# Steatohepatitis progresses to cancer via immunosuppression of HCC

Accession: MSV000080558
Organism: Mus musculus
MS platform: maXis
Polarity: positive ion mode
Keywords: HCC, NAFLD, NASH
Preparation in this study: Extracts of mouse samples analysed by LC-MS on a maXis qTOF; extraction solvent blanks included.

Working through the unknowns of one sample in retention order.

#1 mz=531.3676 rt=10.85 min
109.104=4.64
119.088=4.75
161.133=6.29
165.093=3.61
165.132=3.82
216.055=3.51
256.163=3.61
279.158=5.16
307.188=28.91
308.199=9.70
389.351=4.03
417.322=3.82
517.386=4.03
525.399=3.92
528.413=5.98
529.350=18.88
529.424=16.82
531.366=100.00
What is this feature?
Best ion formula, uncertain: C30H52NaO6+.

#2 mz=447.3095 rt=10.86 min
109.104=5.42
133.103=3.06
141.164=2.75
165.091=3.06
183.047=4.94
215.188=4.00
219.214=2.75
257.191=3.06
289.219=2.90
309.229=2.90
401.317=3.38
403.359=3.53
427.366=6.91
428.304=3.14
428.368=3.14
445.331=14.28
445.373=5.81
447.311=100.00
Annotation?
Best ion formula, uncertain: C27H43O5+. This scan alone may not settle the call.

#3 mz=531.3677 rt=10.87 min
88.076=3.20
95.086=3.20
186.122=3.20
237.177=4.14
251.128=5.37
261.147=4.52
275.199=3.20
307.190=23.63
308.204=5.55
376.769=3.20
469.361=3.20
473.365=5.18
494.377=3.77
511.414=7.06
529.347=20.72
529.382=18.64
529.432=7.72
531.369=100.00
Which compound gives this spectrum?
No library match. Formula: undetermined. Low-mass fragments fit 95.086 C7H11+, 88.076 C4H10NO+.
